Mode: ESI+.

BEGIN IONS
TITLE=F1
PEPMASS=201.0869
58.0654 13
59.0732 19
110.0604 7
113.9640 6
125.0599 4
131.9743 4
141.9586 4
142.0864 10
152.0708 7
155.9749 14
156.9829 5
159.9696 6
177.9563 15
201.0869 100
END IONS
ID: Best ion formula, uncertain: C8H13N2O4+. The call may need more than this one scan. Observed at 59 s.

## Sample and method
Source given for the study: Cyanobacteria
Acquired on: Q Exactive
Preparation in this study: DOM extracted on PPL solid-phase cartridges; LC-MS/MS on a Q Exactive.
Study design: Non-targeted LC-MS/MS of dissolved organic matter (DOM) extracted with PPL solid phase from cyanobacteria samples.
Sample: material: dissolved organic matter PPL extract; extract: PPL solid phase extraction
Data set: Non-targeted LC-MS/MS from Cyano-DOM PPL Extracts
